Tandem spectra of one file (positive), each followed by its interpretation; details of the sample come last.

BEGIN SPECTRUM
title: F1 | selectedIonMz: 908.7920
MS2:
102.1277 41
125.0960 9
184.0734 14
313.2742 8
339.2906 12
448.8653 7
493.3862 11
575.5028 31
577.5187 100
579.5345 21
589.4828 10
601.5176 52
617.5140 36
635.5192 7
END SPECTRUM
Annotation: Ion formula C55H106NO8+; adduct and structure open. Likely class: Glycerolipids. A better scan would help confirm this. Estimated probability 0.93. RT = 10.2 min Collision energy 23.
Peak assignments: 125.0960 = C8H13O+; 184.0734 = C9H12O4+•; 313.2742 = C19H37O3+; 575.5028 = C37H67O4+; 577.5187 = C37H69O4+; 579.5345 = C37H71O4+

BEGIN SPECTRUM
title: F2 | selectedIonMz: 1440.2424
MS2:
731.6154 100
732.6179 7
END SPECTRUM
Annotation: Ion formula C88H168NaO12+; adduct and structure open. Another ion of the same compound would help confirm this. Much of the strong signal is not assigned to this ion. RT = 10.2 min Collision energy 23.

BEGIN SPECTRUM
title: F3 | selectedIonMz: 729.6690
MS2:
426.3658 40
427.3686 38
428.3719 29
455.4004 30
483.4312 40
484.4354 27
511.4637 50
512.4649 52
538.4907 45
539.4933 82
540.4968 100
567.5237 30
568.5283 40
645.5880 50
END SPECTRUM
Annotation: Best ion formula, uncertain: C43H89N2O6+. Another ion of the same compound would help confirm this. RT = 10.2 min Collision energy 23.

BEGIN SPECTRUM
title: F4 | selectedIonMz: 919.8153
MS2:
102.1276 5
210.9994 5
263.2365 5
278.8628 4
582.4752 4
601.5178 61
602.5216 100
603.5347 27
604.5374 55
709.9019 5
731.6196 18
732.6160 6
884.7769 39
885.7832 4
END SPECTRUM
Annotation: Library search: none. No confident formula. Losses from the precursor: H2O + NH3 to 884.7769. RT = 10.2 min Collision energy 23.

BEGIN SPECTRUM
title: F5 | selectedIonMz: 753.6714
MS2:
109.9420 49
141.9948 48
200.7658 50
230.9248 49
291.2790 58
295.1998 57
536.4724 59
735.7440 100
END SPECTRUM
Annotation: Ion formula C45H89N2O6+; adduct and structure open. Another ion of the same compound would help confirm this. RT = 10.2 min Collision energy 23.

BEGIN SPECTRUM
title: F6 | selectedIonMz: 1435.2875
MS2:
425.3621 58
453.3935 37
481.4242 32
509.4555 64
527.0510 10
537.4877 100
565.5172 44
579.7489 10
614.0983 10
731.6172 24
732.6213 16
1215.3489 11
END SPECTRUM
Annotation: Ion formula C88H172NO12+; adduct and structure open. Another ion of the same compound would help confirm this. Much of the strong signal is not assigned to this ion. RT = 10.2 min Collision energy 23.

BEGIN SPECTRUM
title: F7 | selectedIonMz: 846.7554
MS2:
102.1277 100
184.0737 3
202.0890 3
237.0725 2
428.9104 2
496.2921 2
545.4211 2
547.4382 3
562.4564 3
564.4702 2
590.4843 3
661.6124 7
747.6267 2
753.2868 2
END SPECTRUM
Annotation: Best ion formula, uncertain: C53H100NO6+. Estimated probability 0.61. RT = 10.2 min Collision energy 23.
Peak assignments: 102.1277 = C6H16N+; 661.6124 = C43H81O4+

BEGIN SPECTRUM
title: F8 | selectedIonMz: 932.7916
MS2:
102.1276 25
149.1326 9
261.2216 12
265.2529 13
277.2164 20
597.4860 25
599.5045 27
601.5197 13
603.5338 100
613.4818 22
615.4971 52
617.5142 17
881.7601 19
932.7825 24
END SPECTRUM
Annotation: Best ion formula, uncertain: C57H106NO8+. Likely class: Glycerolipids. Estimated probability 0.75. RT = 10.1 min Collision energy 23.
Peak assignments: 149.1326 = C11H17+; 261.2216 = C18H29O+; 265.2529 = C18H33O+; 277.2164 = C18H29O2+; 599.5045 = C39H67O4+; 601.5197 = C39H69O4+; 603.5338 = C39H71O4+; 615.4971 = C39H67O5+; 617.5142 = C39H69O5+; 932.7825 = C57H106NO8+ precursor

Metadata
Species: Homo sapiens
Acquired on: Thermo Orbitrap Exploris 240
Sample metadata: time: 72 hours post infection; treatment: HCMV infection (TB40/E-GFP); strain: HFF-hTERT fibroblasts; material: cultured fibroblast cells; chromatography: Reversed phase; Phenomenex Kinetex C18 (100 x 2.1mm,2.6um)
Project: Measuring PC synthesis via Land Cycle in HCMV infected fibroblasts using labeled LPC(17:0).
